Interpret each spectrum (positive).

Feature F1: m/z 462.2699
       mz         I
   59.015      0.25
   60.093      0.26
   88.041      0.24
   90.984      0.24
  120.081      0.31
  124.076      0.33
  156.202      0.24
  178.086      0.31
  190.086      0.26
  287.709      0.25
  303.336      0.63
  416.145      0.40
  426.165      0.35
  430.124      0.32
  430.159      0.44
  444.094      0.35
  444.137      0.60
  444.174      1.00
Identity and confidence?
By mass alone: 124.076 C7H10NO+, 120.081 C8H10N+. Commonly read as 120.081 (phenylalanine immonium), though other structures fit. Retention time: 270 s.

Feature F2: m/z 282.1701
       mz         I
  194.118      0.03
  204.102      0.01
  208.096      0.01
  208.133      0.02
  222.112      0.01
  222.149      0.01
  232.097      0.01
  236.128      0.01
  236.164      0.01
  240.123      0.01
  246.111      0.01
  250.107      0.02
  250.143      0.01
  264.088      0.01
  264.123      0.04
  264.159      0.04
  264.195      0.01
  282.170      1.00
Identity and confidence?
Ion C15H24NO4+, likely [M+H]+ of C15H23NO4; structure open. (p = 0.84). Retention time: 276 s.
Annotated peaks: 194.118 = C11H16NO2+ | 204.102 = C12H14NO2+ | 208.096 = C11H14NO3+ | 208.133 = C12H18NO2+ | 222.112 = C12H16NO3+ | 222.149 = C13H20NO2+ | 236.128 = C13H18NO3+ | 236.164 = C14H22NO2+ | 240.123 = C12H18NO4+ | 282.170 = C15H24NO4+ (precursor)

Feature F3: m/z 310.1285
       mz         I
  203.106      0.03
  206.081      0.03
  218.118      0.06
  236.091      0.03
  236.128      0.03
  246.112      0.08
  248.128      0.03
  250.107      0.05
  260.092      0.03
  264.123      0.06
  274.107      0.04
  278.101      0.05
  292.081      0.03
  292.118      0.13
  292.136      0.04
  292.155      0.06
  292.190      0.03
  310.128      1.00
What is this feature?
Ion C15H20NO6+, likely [M+H]+ of C15H19NO6; structure open. (p = 0.83). Retention time: 281 s.
Annotated peaks: 203.106 = C13H15O2+ | 206.081 = C11H12NO3+ | 218.118 = C13H16NO2+ | 236.091 = C12H14NO4+ | 236.128 = C13H18NO3+ | 246.112 = C14H16NO3+ | 248.128 = C14H18NO3+ | 250.107 = C13H16NO4+ | 260.092 = C14H14NO4+ | 264.123 = C14H18NO4+ | 274.107 = C15H16NO4+ | 310.128 = C15H20NO6+ (precursor)

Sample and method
Listed for the study as a whole: Synechococcus, environmental samples
MS platform: Orbitrap QExactive HF
Preparation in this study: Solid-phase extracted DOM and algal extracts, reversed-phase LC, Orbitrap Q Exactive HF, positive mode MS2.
This injection: material: mixture of algal extract and marine DOM
Data set: DOM Interlab-LCMS 2021 - lab15
MassIVE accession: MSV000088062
